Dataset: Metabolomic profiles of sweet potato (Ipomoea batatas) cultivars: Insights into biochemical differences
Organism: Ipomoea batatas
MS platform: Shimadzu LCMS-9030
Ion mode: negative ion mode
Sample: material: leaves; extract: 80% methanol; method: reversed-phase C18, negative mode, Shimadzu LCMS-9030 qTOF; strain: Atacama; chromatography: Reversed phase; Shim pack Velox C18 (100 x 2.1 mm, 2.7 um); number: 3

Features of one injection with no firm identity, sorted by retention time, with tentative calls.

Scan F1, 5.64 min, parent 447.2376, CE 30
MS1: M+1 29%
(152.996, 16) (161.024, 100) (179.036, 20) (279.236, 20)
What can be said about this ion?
C25H35O7-; most likely C25H36O7 as [M-H]-. No structure assigned. This scan alone may not settle the call.
Peaks:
- 179.036: C9H7O4-
- 161.024: C9H5O3-

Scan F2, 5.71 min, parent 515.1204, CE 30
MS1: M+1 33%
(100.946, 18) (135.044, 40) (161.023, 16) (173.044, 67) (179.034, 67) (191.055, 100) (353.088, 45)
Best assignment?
[M-H]- of C25H24O12; best candidate, uncertain: 3,4-di-O-caffeoylquinic acid, O=C(C=Cc1ccc(O)c(O)c1)OC1CC(O)(C(=O)O)CC(O)C1OC(=O)C=Cc1ccc(O)c(O)c1. This spectrum alone may not be enough to confirm it.
Candidates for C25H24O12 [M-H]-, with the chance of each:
- 51% 3,4-di-O-caffeoylquinic acid, O=C(C=Cc1ccc(O)c(O)c1)OC1CC(O)(C(=O)O)CC(O)C1OC(=O)C=Cc1ccc(O)c(O)c1
- 4% Isochlorogenic acid A, O=C(C=Cc1ccc(O)c(O)c1)OC1CC(O)(C(=O)O)CC(OC(=O)C=Cc2ccc(O)c(O)c2)C1O
- 45% something else
Peaks:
- 353.088: C16H17O9- loss of C9H6O3
- 191.055: C7H11O6-
- 179.034: C9H7O4-

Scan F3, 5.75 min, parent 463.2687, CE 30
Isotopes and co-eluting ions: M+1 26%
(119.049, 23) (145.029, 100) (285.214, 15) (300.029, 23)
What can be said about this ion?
Ion formula probably C26H39O7-. This scan alone may not settle the call.
Peaks:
- 145.029: C9H5O2-
